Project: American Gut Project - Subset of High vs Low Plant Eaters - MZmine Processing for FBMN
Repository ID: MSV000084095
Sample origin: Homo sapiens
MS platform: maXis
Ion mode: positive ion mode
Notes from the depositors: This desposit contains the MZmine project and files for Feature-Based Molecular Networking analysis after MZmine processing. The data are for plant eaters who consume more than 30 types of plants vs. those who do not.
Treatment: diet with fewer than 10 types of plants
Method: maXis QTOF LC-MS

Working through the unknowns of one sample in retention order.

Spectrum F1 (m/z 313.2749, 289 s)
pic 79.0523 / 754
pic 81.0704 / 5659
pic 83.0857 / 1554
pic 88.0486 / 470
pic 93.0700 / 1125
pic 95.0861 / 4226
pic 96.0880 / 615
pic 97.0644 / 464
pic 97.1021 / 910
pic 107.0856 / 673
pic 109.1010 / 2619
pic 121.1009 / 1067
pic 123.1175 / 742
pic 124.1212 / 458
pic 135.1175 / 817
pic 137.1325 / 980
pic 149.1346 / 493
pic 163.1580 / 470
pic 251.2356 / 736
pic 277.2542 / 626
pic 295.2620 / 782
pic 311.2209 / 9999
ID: Fragment formulas: 109.1010 C8H13+, 95.0861 C7H11+, 83.0857 C6H11+, 81.0704 C6H9+. The ion is C19H37O3+.

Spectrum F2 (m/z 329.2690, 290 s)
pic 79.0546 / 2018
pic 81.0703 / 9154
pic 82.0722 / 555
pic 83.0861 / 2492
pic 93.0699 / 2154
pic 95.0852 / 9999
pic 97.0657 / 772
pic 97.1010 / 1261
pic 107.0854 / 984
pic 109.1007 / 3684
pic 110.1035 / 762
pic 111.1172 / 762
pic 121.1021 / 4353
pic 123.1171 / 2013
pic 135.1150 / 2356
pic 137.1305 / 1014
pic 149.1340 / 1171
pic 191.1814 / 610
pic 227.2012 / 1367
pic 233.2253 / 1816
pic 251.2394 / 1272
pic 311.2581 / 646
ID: Tentatively Avocadene 1-acetate, C=CCCCCCCCCCCCC(O)CC(O)COC(C)=O or a related isomer (C19H36O4, [M+H]+). Class: Fatty Acyls.
Chance of each structure for C19H36O4 [M+H]+: 0.66 Avocadene 1-acetate, C=CCCCCCCCCCCCC(O)CC(O)COC(C)=O; 0.07 [(3R,5R)-1,3-dihydroxyheptadec-16-en-5-yl] acetate, C=CCCCCCCCCCCC(CC(O)CCO)OC(C)=O; 0.05 3,5-dihydroxyheptadec-16-enyl acetate, C=CCCCCCCCCCCC(O)CC(O)CCOC(C)=O; 0.04 1,5-dihydroxyheptadec-16-en-3-yl acetate, C=CCCCCCCCCCCC(O)CC(CCO)OC(C)=O; 0.18 something else

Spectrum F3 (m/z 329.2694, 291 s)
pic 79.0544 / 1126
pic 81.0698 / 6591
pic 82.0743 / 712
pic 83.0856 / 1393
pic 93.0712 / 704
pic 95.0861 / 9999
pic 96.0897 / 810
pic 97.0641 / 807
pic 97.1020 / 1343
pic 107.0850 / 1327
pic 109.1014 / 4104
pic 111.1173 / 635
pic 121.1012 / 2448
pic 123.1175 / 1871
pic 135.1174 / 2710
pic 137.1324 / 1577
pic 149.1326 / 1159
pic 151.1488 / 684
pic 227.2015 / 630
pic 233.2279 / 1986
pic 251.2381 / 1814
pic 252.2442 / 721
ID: Fragments: 95.0861 C7H11+, 81.0698 C6H9+. Tentatively Avocadene 1-acetate, C=CCCCCCCCCCCCC(O)CC(O)COC(C)=O or a related isomer (C19H36O4, [M+H]+). Class: Fatty Acyls.
Chance of each structure for C19H36O4 [M+H]+: 0.66 Avocadene 1-acetate, C=CCCCCCCCCCCCC(O)CC(O)COC(C)=O; 0.07 [(3R,5R)-1,3-dihydroxyheptadec-16-en-5-yl] acetate, C=CCCCCCCCCCCC(CC(O)CCO)OC(C)=O; 0.05 3,5-dihydroxyheptadec-16-enyl acetate, C=CCCCCCCCCCCC(O)CC(O)CCOC(C)=O; 0.04 1,5-dihydroxyheptadec-16-en-3-yl acetate, C=CCCCCCCCCCCC(O)CC(CCO)OC(C)=O; 0.18 something else

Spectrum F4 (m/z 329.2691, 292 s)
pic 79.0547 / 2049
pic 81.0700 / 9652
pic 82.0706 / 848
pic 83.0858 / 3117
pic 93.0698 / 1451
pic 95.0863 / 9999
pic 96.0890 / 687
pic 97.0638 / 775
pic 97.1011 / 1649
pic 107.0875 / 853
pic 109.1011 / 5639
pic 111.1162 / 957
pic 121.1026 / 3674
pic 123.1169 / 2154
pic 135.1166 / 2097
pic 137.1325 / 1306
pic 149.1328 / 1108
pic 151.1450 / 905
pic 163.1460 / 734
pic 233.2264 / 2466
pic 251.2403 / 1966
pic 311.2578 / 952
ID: Fragment formulas: 109.1011 C8H13+, 95.0863 C7H11+, 81.0700 C6H9+. Tentatively Avocadene 1-acetate, C=CCCCCCCCCCCCC(O)CC(O)COC(C)=O or a related isomer (C19H36O4, [M+H]+). Class: Fatty Acyls.
Chance of each structure for C19H36O4 [M+H]+: 0.67 Avocadene 1-acetate, C=CCCCCCCCCCCCC(O)CC(O)COC(C)=O; 0.07 [(3R,5R)-1,3-dihydroxyheptadec-16-en-5-yl] acetate, C=CCCCCCCCCCCC(CC(O)CCO)OC(C)=O; 0.05 3,5-dihydroxyheptadec-16-enyl acetate, C=CCCCCCCCCCCC(O)CC(O)CCOC(C)=O; 0.04 1,5-dihydroxyheptadec-16-en-3-yl acetate, C=CCCCCCCCCCCC(O)CC(CCO)OC(C)=O; 0.17 something else

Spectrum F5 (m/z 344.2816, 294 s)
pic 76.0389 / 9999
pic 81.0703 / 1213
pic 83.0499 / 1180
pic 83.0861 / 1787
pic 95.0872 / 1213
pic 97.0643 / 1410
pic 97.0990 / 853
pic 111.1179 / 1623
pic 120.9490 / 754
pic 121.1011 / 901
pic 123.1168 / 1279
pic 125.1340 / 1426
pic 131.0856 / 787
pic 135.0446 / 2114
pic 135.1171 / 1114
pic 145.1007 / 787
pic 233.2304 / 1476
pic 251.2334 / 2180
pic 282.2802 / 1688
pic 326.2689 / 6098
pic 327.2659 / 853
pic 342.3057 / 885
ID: Small ions: 135.1171 C10H15+, 123.1168 C9H15+, 83.0861 C6H11+, 81.0703 C6H9+, 76.0389 C2H6NO2+.

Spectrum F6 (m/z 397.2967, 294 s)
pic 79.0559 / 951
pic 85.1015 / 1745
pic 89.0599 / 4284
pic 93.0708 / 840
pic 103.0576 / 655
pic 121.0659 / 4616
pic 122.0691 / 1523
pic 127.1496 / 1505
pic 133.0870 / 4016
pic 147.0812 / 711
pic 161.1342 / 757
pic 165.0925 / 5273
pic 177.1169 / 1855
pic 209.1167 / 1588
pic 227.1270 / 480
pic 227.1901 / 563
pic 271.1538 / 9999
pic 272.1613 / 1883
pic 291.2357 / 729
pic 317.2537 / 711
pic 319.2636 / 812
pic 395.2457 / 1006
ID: The ion is C23H41O5+. This scan alone may not settle the call.

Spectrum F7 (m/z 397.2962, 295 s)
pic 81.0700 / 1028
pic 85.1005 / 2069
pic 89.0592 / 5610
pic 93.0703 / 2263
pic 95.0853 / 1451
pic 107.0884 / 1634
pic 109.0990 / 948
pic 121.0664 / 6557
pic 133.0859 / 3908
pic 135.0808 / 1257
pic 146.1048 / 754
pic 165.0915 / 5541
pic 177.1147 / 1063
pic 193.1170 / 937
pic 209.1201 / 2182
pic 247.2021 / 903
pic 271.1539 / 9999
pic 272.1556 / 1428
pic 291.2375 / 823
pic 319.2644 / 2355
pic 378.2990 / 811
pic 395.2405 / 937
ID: Fragments: 271.1539 C14H23O5+, 165.0915 C10H13O2+. Tentatively nonoxynol 4, CCCCCCCCCc1ccc(OCCOCCOCCOCCO)cc1 or a related isomer (C23H40O5, [M+H]+).
Chance of each structure for C23H40O5 [M+H]+: 0.25 CCCCCCC(C)(C)c1ccc(OCCOCCOCCOCCO)cc1; 0.19 nonoxynol 4, CCCCCCCCCc1ccc(OCCOCCOCCOCCO)cc1; 0.56 something else

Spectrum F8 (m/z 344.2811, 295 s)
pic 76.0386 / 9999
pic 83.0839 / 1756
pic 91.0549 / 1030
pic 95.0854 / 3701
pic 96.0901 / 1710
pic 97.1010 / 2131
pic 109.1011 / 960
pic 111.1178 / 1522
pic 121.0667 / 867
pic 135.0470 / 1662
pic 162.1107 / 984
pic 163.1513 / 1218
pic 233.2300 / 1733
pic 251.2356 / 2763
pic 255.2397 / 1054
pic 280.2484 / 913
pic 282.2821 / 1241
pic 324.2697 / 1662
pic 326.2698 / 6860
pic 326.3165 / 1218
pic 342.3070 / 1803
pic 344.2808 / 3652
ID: Losses from the precursor: H2O to 326.2698. Small ions: 109.1011 C8H13+, 97.1010 C7H13+, 95.0854 C7H11+, 91.0549 C7H7+.

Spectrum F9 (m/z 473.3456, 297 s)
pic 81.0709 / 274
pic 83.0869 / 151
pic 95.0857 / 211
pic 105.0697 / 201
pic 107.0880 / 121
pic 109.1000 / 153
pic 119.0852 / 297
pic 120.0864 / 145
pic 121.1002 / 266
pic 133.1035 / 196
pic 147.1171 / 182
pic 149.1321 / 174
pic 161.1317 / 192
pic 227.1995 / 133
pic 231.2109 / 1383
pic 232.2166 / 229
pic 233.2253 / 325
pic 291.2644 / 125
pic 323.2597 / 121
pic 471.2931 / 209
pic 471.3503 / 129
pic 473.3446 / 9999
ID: Tentatively Hexaethylene glycol monododecyl ether, CCCCCCCCCCCCOCCOCCOCCOCCOCCOCCO or a related isomer (C24H50O7, [M+Na]+). Class: Organooxygen compounds. This ion alone may not settle the call.

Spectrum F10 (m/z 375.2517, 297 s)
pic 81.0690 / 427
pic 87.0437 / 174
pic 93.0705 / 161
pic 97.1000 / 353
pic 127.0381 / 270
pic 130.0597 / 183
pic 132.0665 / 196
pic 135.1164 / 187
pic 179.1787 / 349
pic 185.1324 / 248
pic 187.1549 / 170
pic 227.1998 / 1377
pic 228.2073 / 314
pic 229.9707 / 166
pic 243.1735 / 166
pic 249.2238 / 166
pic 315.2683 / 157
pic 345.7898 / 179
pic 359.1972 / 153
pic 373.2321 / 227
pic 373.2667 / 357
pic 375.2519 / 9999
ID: Small ions: 93.0705 C7H9+.

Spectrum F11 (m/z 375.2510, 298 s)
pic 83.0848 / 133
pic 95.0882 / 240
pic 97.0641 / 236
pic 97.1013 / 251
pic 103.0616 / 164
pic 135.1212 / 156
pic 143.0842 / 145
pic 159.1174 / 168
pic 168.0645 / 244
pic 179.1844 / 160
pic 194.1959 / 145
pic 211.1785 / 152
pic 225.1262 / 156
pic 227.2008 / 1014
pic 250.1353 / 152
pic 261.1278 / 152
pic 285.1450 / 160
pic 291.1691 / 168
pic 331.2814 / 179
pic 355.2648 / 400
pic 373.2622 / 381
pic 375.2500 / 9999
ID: Small ions: 159.1174 C12H15+, 97.1013 C7H13+.

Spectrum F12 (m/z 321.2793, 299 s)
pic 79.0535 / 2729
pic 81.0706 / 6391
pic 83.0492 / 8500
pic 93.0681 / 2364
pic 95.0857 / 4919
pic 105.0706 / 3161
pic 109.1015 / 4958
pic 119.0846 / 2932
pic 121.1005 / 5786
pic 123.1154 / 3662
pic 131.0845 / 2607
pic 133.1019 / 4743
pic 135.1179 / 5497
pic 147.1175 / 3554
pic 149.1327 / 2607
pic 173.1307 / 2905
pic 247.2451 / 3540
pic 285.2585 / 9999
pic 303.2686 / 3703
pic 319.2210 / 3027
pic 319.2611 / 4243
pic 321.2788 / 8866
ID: Losses from the precursor: H2O to 303.2686, 2 H2O to 285.2585. Peaks explained: 285.2585 C21H33+, 83.0492 C5H7O+, 81.0706 C6H9+. Tentatively pregnanediol, CC(O)C1CCC2C3CCC4CC(O)CCC4(C)C3CCC12C (C21H36O2, [M+H]+).
Chance of each structure for C21H36O2 [M+H]+: 0.58 pregnanediol, CC(O)C1CCC2C3CCC4CC(O)CCC4(C)C3CCC12C; 0.08 CC(O)C1CCC2C3CCC4CC(O)C(C)CC4C3CCC12C; 0.07 bolasterone m, CC1CC2CC(O)CCC2(C)C2CCC3(C)C(CCC3(C)O)C12; 0.27 something else

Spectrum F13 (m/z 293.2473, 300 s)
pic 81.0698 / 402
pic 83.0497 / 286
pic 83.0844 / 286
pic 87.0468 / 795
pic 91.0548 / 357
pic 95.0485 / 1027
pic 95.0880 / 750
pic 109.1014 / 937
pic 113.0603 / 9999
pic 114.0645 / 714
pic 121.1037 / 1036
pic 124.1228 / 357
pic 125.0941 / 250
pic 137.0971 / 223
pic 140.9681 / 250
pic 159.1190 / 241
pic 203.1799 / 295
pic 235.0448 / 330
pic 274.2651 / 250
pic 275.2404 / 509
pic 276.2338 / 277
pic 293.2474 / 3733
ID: Small ions: 113.0603 C6H9O2+, 109.1014 C8H13+. Tentative formulas, best first: C19H33O2+, score 0.83.

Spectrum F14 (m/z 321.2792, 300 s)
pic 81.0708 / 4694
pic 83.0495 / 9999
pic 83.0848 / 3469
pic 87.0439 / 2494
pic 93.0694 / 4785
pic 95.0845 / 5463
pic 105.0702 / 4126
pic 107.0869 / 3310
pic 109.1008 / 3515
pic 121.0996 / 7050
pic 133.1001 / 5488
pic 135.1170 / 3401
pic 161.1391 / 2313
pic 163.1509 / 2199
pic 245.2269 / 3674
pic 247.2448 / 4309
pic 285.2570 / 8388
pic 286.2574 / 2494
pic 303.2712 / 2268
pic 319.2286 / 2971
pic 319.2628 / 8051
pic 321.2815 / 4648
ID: C21H37O2+; most likely C21H36O2 as [M+H]+. No structure assigned.

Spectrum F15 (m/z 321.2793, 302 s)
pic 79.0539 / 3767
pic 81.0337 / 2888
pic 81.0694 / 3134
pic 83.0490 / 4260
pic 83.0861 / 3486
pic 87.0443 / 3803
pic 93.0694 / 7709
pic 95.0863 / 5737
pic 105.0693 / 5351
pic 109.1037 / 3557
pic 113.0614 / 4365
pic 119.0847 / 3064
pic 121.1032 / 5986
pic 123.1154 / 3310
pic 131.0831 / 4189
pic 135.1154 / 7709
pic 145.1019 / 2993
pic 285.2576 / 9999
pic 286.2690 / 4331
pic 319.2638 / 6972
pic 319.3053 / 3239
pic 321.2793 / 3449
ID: Losses from the precursor: 2 H2O to 285.2576. Peaks explained: 285.2576 C21H33+, 105.0693 C8H9+, 95.0863 C7H11+, 93.0694 C7H9+, 87.0443 C4H7O2+, 83.0490 C5H7O+. The ion is C21H37O2+.

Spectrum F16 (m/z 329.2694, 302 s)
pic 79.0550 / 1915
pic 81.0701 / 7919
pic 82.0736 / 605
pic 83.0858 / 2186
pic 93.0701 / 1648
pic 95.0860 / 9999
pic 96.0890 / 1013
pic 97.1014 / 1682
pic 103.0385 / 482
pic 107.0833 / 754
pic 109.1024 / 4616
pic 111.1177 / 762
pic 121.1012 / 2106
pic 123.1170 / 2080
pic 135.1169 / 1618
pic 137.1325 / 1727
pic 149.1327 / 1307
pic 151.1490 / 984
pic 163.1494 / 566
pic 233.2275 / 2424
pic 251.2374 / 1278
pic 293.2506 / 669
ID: Tentatively Avocadene 1-acetate, C=CCCCCCCCCCCCC(O)CC(O)COC(C)=O or a related isomer (C19H36O4, [M+H]+). Class: Fatty Acyls.
Chance of each structure for C19H36O4 [M+H]+: 0.67 Avocadene 1-acetate, C=CCCCCCCCCCCCC(O)CC(O)COC(C)=O; 0.07 [(3R,5R)-1,3-dihydroxyheptadec-16-en-5-yl] acetate, C=CCCCCCCCCCCC(CC(O)CCO)OC(C)=O; 0.05 3,5-dihydroxyheptadec-16-enyl acetate, C=CCCCCCCCCCCC(O)CC(O)CCOC(C)=O; 0.04 1,5-dihydroxyheptadec-16-en-3-yl acetate, C=CCCCCCCCCCCC(O)CC(CCO)OC(C)=O; 0.17 something else

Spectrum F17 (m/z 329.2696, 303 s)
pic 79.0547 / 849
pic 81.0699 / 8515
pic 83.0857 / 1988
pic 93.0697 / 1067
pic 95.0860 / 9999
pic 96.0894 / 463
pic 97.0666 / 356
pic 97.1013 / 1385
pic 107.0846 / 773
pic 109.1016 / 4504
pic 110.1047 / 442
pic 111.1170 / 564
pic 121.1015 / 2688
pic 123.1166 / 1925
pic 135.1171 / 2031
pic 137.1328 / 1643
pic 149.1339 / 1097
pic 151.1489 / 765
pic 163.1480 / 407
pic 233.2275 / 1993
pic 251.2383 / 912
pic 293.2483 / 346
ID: Tentatively Avocadene 1-acetate, C=CCCCCCCCCCCCC(O)CC(O)COC(C)=O or a related isomer (C19H36O4, [M+H]+). Class: Fatty Acyls.
Chance of each structure for C19H36O4 [M+H]+: 0.67 Avocadene 1-acetate, C=CCCCCCCCCCCCC(O)CC(O)COC(C)=O; 0.07 [(3R,5R)-1,3-dihydroxyheptadec-16-en-5-yl] acetate, C=CCCCCCCCCCCC(CC(O)CCO)OC(C)=O; 0.05 3,5-dihydroxyheptadec-16-enyl acetate, C=CCCCCCCCCCCC(O)CC(O)CCOC(C)=O; 0.04 1,5-dihydroxyheptadec-16-en-3-yl acetate, C=CCCCCCCCCCCC(O)CC(CCO)OC(C)=O; 0.17 something else

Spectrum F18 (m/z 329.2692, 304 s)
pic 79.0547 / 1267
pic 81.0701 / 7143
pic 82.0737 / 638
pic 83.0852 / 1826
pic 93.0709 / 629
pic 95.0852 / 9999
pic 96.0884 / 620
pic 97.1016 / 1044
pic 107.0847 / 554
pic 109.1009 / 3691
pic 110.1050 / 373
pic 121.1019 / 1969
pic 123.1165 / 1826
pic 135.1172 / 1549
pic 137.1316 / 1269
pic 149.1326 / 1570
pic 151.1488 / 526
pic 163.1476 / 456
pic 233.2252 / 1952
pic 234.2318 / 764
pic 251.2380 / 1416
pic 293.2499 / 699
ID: Tentatively Avocadene 1-acetate, C=CCCCCCCCCCCCC(O)CC(O)COC(C)=O or a related isomer (C19H36O4, [M+H]+). Class: Fatty Acyls.
Chance of each structure for C19H36O4 [M+H]+: 0.67 Avocadene 1-acetate, C=CCCCCCCCCCCCC(O)CC(O)COC(C)=O; 0.07 [(3R,5R)-1,3-dihydroxyheptadec-16-en-5-yl] acetate, C=CCCCCCCCCCCC(CC(O)CCO)OC(C)=O; 0.05 3,5-dihydroxyheptadec-16-enyl acetate, C=CCCCCCCCCCCC(O)CC(O)CCOC(C)=O; 0.04 1,5-dihydroxyheptadec-16-en-3-yl acetate, C=CCCCCCCCCCCC(O)CC(CCO)OC(C)=O; 0.17 something else

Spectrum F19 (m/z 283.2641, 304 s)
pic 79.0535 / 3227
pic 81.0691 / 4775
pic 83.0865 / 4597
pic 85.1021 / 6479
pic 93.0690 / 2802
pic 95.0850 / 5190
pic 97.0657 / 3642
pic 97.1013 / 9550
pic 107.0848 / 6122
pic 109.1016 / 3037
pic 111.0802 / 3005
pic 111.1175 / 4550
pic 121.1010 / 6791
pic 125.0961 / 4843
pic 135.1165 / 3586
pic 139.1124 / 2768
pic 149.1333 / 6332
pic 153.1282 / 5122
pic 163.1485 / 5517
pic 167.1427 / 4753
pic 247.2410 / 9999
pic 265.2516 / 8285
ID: The ion is C18H35O2+. Possibly formed in the source.

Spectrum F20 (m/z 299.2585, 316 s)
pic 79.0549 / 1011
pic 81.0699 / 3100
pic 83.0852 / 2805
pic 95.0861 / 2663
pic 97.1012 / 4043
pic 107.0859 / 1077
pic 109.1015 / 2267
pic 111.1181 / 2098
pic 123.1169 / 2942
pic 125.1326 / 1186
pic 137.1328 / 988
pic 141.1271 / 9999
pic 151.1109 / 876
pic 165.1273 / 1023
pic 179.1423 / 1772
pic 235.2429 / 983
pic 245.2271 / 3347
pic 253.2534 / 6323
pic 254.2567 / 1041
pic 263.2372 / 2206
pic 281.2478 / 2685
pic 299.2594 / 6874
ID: Losses from the precursor: H2O to 281.2478, 2 H2O to 263.2372, CH2O2 to 253.2534, 3 H2O to 245.2271. C18H35O3+; most likely C18H34O3 as [M+H]+. No structure assigned. Class: Fatty Acyls.
Chance of each structure for C18H34O3 [M+H]+: 0.26 10-Oxooctadecanoic acid, CCCCCCCCC(=O)CCCCCCCCC(=O)O; 0.05 FA 18:1+1O, CCCCCCCCC1OC1CCCCCCCC(=O)O; 0.69 something else

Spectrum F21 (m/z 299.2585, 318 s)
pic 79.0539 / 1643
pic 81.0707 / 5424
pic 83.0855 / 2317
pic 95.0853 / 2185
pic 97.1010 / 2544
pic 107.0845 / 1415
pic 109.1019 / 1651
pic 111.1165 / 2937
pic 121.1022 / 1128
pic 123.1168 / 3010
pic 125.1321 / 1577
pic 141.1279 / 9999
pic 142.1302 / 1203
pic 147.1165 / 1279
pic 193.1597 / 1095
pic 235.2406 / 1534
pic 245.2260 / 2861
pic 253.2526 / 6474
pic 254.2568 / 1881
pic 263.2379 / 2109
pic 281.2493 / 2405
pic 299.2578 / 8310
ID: Losses from the precursor: H2O to 281.2493, 2 H2O to 263.2379, CH2O2 to 253.2526, 3 H2O to 245.2260. Fragment formulas: 253.2526 C17H33O+, 141.1279 C9H17O+, 123.1168 C9H15+, 81.0707 C6H9+. C18H35O3+; most likely C18H34O3 as [M+H]+. No structure assigned.
Chance of each structure for C18H34O3 [M+H]+: 0.26 10-Oxooctadecanoic acid, CCCCCCCCC(=O)CCCCCCCCC(=O)O; 0.05 FA 18:1+1O, CCCCCCCCC1OC1CCCCCCCC(=O)O; 0.69 something else

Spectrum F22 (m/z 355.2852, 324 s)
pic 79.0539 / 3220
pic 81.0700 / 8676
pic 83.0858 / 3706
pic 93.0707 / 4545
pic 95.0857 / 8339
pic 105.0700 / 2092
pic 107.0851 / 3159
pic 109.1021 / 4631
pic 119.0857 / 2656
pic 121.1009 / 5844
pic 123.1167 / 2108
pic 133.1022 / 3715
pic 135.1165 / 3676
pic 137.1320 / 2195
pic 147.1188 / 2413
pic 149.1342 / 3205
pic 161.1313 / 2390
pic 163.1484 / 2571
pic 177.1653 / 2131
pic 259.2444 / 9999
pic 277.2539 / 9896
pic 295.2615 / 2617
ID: Fragment formulas: 277.2539 C19H33O+, 95.0857 C7H11+, 81.0700 C6H9+. C21H39O4+; most likely C21H38O4 as [M+H]+. No structure assigned.
